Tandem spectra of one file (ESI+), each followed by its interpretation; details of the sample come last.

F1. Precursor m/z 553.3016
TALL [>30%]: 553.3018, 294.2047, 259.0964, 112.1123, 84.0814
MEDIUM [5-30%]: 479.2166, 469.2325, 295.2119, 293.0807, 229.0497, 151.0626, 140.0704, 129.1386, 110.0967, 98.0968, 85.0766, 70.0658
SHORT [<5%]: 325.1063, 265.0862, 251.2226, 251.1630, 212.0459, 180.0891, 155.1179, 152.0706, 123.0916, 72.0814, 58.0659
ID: Ion C30H41N4O6+, likely [M+H]+ of C30H40N4O6; structure open. Estimated probability 0.74. CE 27.5.
Peak assignments: 58.0659 C3H8N+; 70.0658 C4H8N+; 72.0814 C4H10N+; 84.0814 C5H10N+; 85.0766 C4H9N2+; 98.0968 C6H12N+; 110.0967 C7H12N+; 112.1123 C7H14N+; 129.1386 C7H17N2+; 140.0704 C7H10NO2+; 212.0459 C11H6N3O2+; 229.0497 C13H9O4+; 259.0964 C15H15O4+; 265.0862 C17H13O3+; 293.0807 C18H13O4+; 325.1063 C19H17O5+; 469.2325 C26H33N2O6+ (loss of C4H8N2); 479.2166 C27H31N2O6+ (loss of C3H10N2); 553.3018 C30H41N4O6+ precursor
Chance of each structure for C30H40N4O6 [M+H]+: CCN1CCCC1CNC(=O)CNc1ccc2c(cc1=O)C(NC(C)=O)CCc1cc(OC)c(OC)c(OC)c1-2: 0.41; none of these: 0.59

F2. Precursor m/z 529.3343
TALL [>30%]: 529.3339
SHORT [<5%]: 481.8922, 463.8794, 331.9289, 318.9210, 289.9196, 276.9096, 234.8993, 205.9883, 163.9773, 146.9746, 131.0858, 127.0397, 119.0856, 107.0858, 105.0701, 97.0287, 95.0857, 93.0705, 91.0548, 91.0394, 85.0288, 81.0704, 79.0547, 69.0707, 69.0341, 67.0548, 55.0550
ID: Low-mass fragments fit 131.0858 C10H11+, 119.0856 C9H11+, 107.0858 C8H11+, 105.0701 C8H9+, 97.0287 C5H5O2+, 95.0857 C7H11+, 91.0548 C7H7+, 91.0394 C3H7O3+, 85.0288 C4H5O2+, 81.0704 C6H9+, 79.0547 C6H7+, 69.0341 C4H5O+. CE 27.5.

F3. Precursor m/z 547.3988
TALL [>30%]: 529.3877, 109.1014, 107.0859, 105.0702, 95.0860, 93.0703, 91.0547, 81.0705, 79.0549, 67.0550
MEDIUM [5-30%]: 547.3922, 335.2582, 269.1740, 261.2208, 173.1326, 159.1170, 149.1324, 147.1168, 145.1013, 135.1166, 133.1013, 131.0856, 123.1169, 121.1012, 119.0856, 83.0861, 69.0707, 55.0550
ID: Tentative composition C33H55O6+. Estimated probability 0.81. CE 27.5.
Peak assignments: 55.0550 C4H7+; 67.0550 C5H7+; 69.0707 C5H9+; 79.0549 C6H7+; 81.0705 C6H9+; 83.0861 C6H11+; 91.0547 C7H7+; 93.0703 C7H9+; 95.0860 C7H11+; 105.0702 C8H9+; 107.0859 C8H11+; 109.1014 C8H13+; 119.0856 C9H11+; 121.1012 C9H13+; 123.1169 C9H15+; 131.0856 C10H11+; 133.1013 C10H13+; 135.1166 C10H15+; 145.1013 C11H13+; 147.1168 C11H15+; 149.1324 C11H17+; 159.1170 C12H15+; 173.1326 C13H17+; 261.2208 C18H29O+; 269.1740 C15H25O4+; 335.2582 C21H35O3+; 529.3877 C33H53O5+ (loss of H2O)

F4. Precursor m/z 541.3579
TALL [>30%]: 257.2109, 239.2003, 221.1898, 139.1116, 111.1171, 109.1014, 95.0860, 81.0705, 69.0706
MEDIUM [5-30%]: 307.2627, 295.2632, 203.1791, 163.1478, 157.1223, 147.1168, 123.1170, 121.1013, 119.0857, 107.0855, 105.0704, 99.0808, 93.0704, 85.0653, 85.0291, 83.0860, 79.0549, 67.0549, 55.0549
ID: Tentative composition C26H53O11+. Estimated probability 0.59. CE 27.5.
Peak assignments: 55.0549 C4H7+; 67.0549 C5H7+; 69.0706 C5H9+; 79.0549 C6H7+; 81.0705 C6H9+; 83.0860 C6H11+; 85.0291 C4H5O2+; 85.0653 C5H9O+; 93.0704 C7H9+; 95.0860 C7H11+; 99.0808 C6H11O+; 105.0704 C8H9+; 107.0855 C8H11+; 109.1014 C8H13+; 111.1171 C8H15+; 119.0857 C9H11+; 121.1013 C9H13+; 123.1170 C9H15+; 139.1116 C9H15O+; 147.1168 C11H15+; 157.1223 C9H17O2+; 163.1478 C12H19+; 203.1791 C15H23+; 221.1898 C15H25O+; 239.2003 C15H27O2+; 257.2109 C15H29O3+; 295.2632 C19H35O2+

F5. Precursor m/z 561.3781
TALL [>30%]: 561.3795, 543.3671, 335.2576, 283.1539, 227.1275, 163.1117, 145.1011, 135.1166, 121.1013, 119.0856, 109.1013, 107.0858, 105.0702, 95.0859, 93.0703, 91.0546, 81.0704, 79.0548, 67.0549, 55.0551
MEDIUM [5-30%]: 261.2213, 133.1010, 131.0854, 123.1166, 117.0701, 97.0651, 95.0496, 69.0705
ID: Ion C33H53O7+, likely [M+H]+ of C33H52O7; structure open. Estimated probability 0.76. CE 27.5.
Peak assignments: 55.0551 C4H7+; 67.0549 C5H7+; 69.0705 C5H9+; 79.0548 C6H7+; 81.0704 C6H9+; 91.0546 C7H7+; 93.0703 C7H9+; 95.0496 C6H7O+; 95.0859 C7H11+; 97.0651 C6H9O+; 105.0702 C8H9+; 107.0858 C8H11+; 109.1013 C8H13+; 117.0701 C9H9+; 119.0856 C9H11+; 121.1013 C9H13+; 123.1166 C9H15+; 131.0854 C10H11+; 133.1010 C10H13+; 135.1166 C10H15+; 145.1011 C11H13+; 163.1117 C11H15O+; 227.1275 C12H19O4+; 261.2213 C18H29O+; 283.1539 C15H23O5+; 335.2576 C21H35O3+; 543.3671 C33H51O6+ (loss of H2O); 561.3795 C33H53O7+ precursor

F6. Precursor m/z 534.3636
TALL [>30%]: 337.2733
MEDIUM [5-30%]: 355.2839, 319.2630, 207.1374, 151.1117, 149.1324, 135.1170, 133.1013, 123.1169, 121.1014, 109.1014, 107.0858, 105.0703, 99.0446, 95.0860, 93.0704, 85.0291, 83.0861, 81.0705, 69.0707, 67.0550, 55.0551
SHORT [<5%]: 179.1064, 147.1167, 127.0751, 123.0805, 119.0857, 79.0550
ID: Ion C27H52NO9+, likely [M+NH4]+ of C27H48O9; structure open. Estimated probability 0.73. CE 27.5.
Peak assignments: 55.0551 C4H7+; 67.0550 C5H7+; 69.0707 C5H9+; 79.0550 C6H7+; 81.0705 C6H9+; 83.0861 C6H11+; 85.0291 C4H5O2+; 93.0704 C7H9+; 95.0860 C7H11+; 99.0446 C5H7O2+; 105.0703 C8H9+; 107.0858 C8H11+; 109.1014 C8H13+; 121.1014 C9H13+; 123.0805 C8H11O+; 123.1169 C9H15+; 127.0751 C7H11O2+; 133.1013 C10H13+; 135.1170 C10H15+; 147.1167 C11H15+; 149.1324 C11H17+; 151.1117 C10H15O+; 179.1064 C11H15O2+; 207.1374 C13H19O2+; 337.2733 C21H37O3+; 355.2839 C21H39O4+

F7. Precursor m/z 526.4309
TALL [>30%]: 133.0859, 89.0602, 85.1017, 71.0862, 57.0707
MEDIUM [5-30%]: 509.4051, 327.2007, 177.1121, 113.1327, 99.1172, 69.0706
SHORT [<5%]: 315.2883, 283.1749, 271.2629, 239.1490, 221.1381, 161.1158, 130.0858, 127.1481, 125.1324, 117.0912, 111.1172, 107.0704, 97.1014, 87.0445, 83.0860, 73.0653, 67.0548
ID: Tentatively CCCCCCCCCCCCCOCCOCCOCCOCCOCCOCCOCCO or a related isomer (C27H56O8, [M+NH4]+). Estimated probability 0.68. CE 27.5.
Peak assignments: 57.0707 C4H9+; 69.0706 C5H9+; 71.0862 C5H11+; 83.0860 C6H11+; 85.1017 C6H13+; 97.1014 C7H13+; 99.1172 C7H15+; 107.0704 C4H11O3+; 113.1327 C8H17+; 127.1481 C9H19+; 271.2629 C17H35O2+; 283.1749 C12H27O7+; 327.2007 C14H31O8+; 509.4051 C27H57O8+ (loss of NH3)
Chance of each structure for C27H56O8 [M+NH4]+: CCCCCCCCCCCCCOCCOCCOCCOCCOCCOCCOCCO: 0.68; CC(C)CCCCCCCCCCOCCOCCOCCOCCOCCOCCOCCO: 0.04; none of these: 0.28

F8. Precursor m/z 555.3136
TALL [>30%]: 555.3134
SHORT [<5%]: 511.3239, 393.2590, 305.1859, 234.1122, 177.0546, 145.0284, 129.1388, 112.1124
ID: Losses from the precursor: CO2 to 511.3239. Low-mass fragments fit 129.1388 C7H17N2+, 112.1124 C7H14N+. CE 27.5.

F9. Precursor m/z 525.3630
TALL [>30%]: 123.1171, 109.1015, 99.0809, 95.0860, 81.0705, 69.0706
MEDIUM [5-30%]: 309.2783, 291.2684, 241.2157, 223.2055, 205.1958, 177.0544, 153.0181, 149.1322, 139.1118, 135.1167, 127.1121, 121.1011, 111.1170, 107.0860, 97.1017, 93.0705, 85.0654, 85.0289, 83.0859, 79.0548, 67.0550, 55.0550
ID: Low-mass fragments fit 149.1322 C11H17+, 139.1118 C9H15O+, 135.1167 C10H15+, 127.1121 C8H15O+, 123.1171 C9H15+, 121.1011 C9H13+, 111.1170 C8H15+, 109.1015 C8H13+, 107.0860 C8H11+, 99.0809 C6H11O+, 97.1017 C7H13+, 95.0860 C7H11+, 85.0289 C4H5O2+, 83.0859 C6H11+, 79.0548 C6H7+. CE 27.5.

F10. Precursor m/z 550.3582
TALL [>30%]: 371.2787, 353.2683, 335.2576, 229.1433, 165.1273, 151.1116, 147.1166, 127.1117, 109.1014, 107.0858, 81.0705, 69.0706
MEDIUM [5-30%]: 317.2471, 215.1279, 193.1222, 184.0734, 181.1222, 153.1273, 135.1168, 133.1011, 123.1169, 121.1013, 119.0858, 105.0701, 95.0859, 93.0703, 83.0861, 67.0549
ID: Low-mass fragments fit 165.1273 C11H17O+, 153.1273 C10H17O+, 151.1116 C10H15O+, 147.1166 C11H15+, 135.1168 C10H15+, 133.1011 C10H13+, 127.1117 C8H15O+, 123.1169 C9H15+, 121.1013 C9H13+, 119.0858 C9H11+, 109.1014 C8H13+, 107.0858 C8H11+, 105.0701 C8H9+, 95.0859 C7H11+, 93.0703 C7H9+. CE 27.5.

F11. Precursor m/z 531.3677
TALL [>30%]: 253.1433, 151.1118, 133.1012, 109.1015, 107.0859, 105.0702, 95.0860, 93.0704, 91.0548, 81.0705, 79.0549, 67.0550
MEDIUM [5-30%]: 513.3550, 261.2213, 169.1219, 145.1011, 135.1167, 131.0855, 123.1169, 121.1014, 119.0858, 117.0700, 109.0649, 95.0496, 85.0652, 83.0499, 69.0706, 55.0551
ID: Ion C32H51O6+, likely [M+H]+ of C32H50O6; structure open. Estimated probability 0.76. CE 27.5.
Peak assignments: 55.0551 C4H7+; 67.0550 C5H7+; 69.0706 C5H9+; 79.0549 C6H7+; 81.0705 C6H9+; 83.0499 C5H7O+; 85.0652 C5H9O+; 91.0548 C7H7+; 93.0704 C7H9+; 95.0496 C6H7O+; 95.0860 C7H11+; 105.0702 C8H9+; 107.0859 C8H11+; 109.0649 C7H9O+; 109.1015 C8H13+; 117.0700 C9H9+; 119.0858 C9H11+; 121.1014 C9H13+; 123.1169 C9H15+; 131.0855 C10H11+; 133.1012 C10H13+; 135.1167 C10H15+; 145.1011 C11H13+; 151.1118 C10H15O+; 169.1219 C10H17O2+; 253.1433 C14H21O4+; 261.2213 C18H29O+

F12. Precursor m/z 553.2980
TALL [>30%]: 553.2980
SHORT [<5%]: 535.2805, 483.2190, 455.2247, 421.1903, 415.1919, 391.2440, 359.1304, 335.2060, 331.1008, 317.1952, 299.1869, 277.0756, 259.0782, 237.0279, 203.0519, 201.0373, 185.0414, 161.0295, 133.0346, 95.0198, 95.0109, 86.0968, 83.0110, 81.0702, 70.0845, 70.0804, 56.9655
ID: Low-mass fragments fit 86.0968 C5H12N+, 81.0702 C6H9+. CE 27.5.

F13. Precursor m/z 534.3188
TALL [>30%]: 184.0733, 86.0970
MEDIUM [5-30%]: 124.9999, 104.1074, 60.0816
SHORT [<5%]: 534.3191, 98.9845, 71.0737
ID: Probably PC 18:2, C26H48NO8P, as [M+H]+. Estimated probability 0.72. CE 27.5.
Peak assignments: 60.0816 C3H10N+; 86.0970 C5H12N+; 104.1074 C5H14NO+; 124.9999 C2H6O4P+; 184.0733 C5H15NO4P+; 534.3191 C26H49NO8P+ precursor

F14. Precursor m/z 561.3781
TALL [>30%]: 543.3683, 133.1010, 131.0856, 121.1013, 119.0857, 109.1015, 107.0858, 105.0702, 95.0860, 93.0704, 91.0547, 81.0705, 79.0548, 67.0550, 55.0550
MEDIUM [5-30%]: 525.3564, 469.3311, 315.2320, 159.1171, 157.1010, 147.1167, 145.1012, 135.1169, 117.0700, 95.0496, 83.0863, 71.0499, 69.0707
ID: Losses from the precursor: H2O to 543.3683, 2 H2O to 525.3564. Low-mass fragments fit 159.1171 C12H15+, 157.1010 C12H13+, 147.1167 C11H15+, 145.1012 C11H13+, 135.1169 C10H15+, 133.1010 C10H13+, 131.0856 C10H11+, 121.1013 C9H13+, 119.0857 C9H11+, 117.0700 C9H9+, 109.1015 C8H13+, 107.0858 C8H11+, 105.0702 C8H9+, 95.0860 C7H11+, 95.0496 C6H7O+, 93.0704 C7H9+, 91.0547 C7H7+. CE 27.5.

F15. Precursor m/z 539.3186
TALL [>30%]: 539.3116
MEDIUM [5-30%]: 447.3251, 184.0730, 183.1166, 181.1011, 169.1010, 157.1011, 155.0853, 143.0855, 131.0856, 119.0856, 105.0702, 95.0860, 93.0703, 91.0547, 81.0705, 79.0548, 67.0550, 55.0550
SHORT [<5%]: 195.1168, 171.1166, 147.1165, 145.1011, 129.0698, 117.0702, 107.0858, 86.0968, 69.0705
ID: Low-mass fragments fit 171.1166 C13H15+, 169.1010 C13H13+, 157.1011 C12H13+, 155.0853 C12H11+, 147.1165 C11H15+, 145.1011 C11H13+, 143.0855 C11H11+, 131.0856 C10H11+, 129.0698 C10H9+, 119.0856 C9H11+, 117.0702 C9H9+, 107.0858 C8H11+, 105.0702 C8H9+, 95.0860 C7H11+, 93.0703 C7H9+, 91.0547 C7H7+, 86.0968 C5H12N+. CE 27.5.

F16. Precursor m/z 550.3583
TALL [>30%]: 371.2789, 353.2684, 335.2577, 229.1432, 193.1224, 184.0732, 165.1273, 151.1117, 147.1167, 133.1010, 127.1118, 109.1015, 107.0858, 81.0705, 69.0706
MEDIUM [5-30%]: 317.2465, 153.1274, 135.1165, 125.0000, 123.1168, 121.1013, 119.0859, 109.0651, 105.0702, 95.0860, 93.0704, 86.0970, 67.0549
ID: Low-mass fragments fit 165.1273 C11H17O+, 153.1274 C10H17O+, 151.1117 C10H15O+, 147.1167 C11H15+, 135.1165 C10H15+, 133.1010 C10H13+, 127.1118 C8H15O+, 123.1168 C9H15+, 121.1013 C9H13+, 119.0859 C9H11+, 109.1015 C8H13+, 109.0651 C7H9O+, 107.0858 C8H11+, 105.0702 C8H9+, 95.0860 C7H11+, 93.0704 C7H9+, 86.0970 C5H12N+. CE 27.5.

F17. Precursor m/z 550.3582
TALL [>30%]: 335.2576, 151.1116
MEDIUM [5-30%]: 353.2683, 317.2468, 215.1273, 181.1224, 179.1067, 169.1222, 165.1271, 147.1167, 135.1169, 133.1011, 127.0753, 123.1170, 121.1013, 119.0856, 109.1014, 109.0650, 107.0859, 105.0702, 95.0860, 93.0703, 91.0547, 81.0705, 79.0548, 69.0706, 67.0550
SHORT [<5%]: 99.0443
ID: Low-mass fragments fit 169.1222 C10H17O2+, 165.1271 C11H17O+, 151.1116 C10H15O+, 147.1167 C11H15+, 135.1169 C10H15+, 133.1011 C10H13+, 127.0753 C7H11O2+, 123.1170 C9H15+, 121.1013 C9H13+, 119.0856 C9H11+, 109.1014 C8H13+, 109.0650 C7H9O+, 107.0859 C8H11+, 105.0702 C8H9+, 95.0860 C7H11+, 93.0703 C7H9+, 91.0547 C7H7+. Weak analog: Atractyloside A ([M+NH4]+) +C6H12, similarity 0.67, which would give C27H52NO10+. CE 27.5.

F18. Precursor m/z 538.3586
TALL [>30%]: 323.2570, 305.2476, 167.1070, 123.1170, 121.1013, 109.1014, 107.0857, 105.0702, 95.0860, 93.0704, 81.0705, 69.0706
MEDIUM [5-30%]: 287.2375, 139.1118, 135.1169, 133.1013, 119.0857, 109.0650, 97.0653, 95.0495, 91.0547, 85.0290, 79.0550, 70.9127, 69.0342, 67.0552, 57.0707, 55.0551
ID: Ion C26H52NO10+, likely [M+NH4]+ of C26H48O10; structure open. Estimated probability 0.86. CE 27.5.
Peak assignments: 55.0551 C4H7+; 57.0707 C4H9+; 67.0552 C5H7+; 69.0342 C4H5O+; 69.0706 C5H9+; 79.0550 C6H7+; 81.0705 C6H9+; 85.0290 C4H5O2+; 91.0547 C7H7+; 93.0704 C7H9+; 95.0495 C6H7O+; 95.0860 C7H11+; 97.0653 C6H9O+; 105.0702 C8H9+; 107.0857 C8H11+; 109.0650 C7H9O+; 109.1014 C8H13+; 119.0857 C9H11+; 121.1013 C9H13+; 123.1170 C9H15+; 133.1013 C10H13+; 135.1169 C10H15+; 139.1118 C9H15O+; 167.1070 C10H15O2+; 287.2375 C20H31O+

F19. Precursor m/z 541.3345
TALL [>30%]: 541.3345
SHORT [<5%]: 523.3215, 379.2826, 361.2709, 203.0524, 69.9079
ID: Ion C27H50NaO9+, likely [M+Na]+ of C27H50O9; structure open. Estimated probability 0.76. CE 27.5.
Peak assignments: 203.0524 C6H12NaO6+; 361.2709 C21H38NaO3+; 379.2826 C21H40NaO4+; 541.3345 C27H50NaO9+ precursor
